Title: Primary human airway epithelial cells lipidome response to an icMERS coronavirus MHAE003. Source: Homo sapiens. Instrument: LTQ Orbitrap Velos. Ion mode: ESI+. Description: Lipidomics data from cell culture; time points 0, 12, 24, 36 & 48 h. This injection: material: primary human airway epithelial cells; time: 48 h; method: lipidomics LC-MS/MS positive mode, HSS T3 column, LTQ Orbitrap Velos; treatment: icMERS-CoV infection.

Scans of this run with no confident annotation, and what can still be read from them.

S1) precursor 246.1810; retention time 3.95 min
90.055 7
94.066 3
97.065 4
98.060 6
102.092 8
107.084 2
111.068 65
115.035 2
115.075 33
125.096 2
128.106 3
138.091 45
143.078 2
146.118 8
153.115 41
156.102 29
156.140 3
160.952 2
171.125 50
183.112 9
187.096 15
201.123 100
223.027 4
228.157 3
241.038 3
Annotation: Losses from the precursor: C2H7N to 201.123. Fragments with one fitting formula: 90.055 C3H8NO2+. Formula candidates: C11H24N3O3+, score 0.22. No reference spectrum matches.

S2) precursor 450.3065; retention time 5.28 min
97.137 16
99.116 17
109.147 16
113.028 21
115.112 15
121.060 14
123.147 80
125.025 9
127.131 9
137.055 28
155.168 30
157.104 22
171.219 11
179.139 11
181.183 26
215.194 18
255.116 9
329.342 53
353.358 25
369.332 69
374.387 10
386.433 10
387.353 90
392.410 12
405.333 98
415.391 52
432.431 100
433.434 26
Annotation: Fragments with one fitting formula: 99.116 C7H15+. No confident formula. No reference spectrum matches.

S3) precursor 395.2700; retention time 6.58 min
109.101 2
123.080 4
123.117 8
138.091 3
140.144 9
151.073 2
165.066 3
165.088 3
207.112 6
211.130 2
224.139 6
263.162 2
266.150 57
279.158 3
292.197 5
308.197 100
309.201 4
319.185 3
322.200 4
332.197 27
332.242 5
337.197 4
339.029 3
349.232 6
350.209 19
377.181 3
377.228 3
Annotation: Fragments with one fitting formula: 140.144 C9H18N+, 123.117 C9H15+. No confident formula. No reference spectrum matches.

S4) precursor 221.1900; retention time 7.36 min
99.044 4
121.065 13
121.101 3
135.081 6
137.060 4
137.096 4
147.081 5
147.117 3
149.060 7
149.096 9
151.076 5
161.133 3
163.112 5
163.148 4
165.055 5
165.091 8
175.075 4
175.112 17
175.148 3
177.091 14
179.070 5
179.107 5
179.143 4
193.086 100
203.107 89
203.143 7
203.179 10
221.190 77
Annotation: Ion formula probably C15H25O+.

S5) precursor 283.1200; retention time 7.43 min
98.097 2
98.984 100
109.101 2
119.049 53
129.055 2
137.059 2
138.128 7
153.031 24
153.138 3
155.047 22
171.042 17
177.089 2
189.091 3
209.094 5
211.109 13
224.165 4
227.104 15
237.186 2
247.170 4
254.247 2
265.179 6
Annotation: Likely formula C14H18O6 ([M+H]+, ion C14H19O6+). Much of the strong signal is not assigned to this ion.

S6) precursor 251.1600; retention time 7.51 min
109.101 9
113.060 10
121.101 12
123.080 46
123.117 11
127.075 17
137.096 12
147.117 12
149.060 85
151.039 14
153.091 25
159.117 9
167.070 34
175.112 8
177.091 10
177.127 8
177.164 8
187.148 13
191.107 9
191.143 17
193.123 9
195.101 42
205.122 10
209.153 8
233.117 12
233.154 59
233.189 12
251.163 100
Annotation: Fragments with one fitting formula: 123.117 C9H15+, 109.101 C8H13+. No confident formula. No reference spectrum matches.

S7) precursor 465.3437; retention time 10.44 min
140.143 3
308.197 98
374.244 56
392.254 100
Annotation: Formula candidates: C25H45N4O4+, score 0.19. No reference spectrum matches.

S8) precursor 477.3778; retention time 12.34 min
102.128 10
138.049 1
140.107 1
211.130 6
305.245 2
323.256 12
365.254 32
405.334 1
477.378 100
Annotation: Fragments with one fitting formula: 102.128 C6H16N+. Formula candidates: C27H49N4O3+, score 0.20. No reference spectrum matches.

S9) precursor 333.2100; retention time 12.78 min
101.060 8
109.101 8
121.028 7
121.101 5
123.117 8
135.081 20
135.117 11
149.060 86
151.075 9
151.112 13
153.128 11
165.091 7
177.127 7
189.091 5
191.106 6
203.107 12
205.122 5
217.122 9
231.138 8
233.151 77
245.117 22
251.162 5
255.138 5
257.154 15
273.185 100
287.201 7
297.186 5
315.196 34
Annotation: Likely calcium adduct ion: CaC16H36NOCl+. (p = 0.55)

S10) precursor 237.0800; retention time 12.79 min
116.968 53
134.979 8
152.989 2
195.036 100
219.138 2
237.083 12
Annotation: Likely calcium adduct ion: CaC8H21O3S+. (p = 0.93)

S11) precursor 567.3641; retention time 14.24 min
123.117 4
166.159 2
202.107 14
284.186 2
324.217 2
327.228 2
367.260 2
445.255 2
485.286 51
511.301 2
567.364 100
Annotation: Likely formula C30H50N2O8 ([M+H]+, ion C30H51N2O8+). (p = 0.74).
Peaks:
  567.364 = C30H51N2O8+ precursor
  511.301 = C26H43N2O8+
  485.286 = C24H41N2O8+
  324.217 = C18H30NO4+
  202.107 = C9H16NO4+
  123.117 = C9H15+

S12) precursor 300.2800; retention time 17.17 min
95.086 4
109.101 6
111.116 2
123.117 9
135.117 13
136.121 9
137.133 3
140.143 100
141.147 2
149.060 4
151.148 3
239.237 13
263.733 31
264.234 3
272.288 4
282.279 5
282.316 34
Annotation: Ion formula probably C18H36NO2+. What was isolated is the M+2 isotope of that ion. (p = 0.59)

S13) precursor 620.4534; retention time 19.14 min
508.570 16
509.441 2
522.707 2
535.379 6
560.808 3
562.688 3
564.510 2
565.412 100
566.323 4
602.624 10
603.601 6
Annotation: Formula candidates: C36H62NO7+, score 0.09. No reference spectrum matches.

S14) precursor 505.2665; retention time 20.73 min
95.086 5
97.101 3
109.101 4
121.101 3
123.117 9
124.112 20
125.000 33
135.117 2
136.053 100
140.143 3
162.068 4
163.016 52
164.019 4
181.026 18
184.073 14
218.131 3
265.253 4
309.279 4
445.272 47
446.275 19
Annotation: Fragments with one fitting formula: 124.112 C8H14N+, 123.117 C9H15+, 95.086 C7H11+. No confident formula. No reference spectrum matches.

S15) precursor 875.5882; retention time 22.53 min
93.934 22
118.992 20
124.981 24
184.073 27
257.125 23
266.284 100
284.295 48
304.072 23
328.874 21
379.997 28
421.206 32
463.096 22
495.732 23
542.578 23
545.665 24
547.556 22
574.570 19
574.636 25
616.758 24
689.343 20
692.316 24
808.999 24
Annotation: Tentatively the lipid LPE O-16:1 (C21H44NO6P, [2M+H]+). This ion alone may not settle the call. (p = 0.61).
Peaks:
  547.556 = C36H71N2O+
  284.295 = C18H38NO+
  266.284 = C18H36N+
  184.073 = C5H15NO4P+

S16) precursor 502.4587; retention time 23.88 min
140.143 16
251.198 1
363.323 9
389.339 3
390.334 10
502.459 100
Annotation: Fragments with one fitting formula: 140.143 C9H18N+. Formula candidates: C33H60NO2+, score 0.44. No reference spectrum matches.

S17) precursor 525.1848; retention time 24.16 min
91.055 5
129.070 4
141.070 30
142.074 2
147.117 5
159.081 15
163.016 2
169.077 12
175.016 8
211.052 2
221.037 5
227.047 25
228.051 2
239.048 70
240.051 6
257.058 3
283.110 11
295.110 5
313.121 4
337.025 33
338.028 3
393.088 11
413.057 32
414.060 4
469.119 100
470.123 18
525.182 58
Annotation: Fragments with one fitting formula: 141.070 C11H9+, 91.055 C7H7+. No confident formula. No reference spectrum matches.

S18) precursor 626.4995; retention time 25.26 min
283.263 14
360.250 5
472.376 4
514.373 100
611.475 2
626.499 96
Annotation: Formula candidates: C36H68NO7+, score 0.34. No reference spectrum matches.

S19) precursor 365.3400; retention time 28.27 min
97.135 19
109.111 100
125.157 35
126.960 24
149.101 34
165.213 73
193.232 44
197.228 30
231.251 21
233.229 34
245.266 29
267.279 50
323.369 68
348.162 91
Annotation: Ion formula C24H45O2+; adduct and structure open. A better scan would help confirm this. Much of the strong signal is not assigned to this ion.
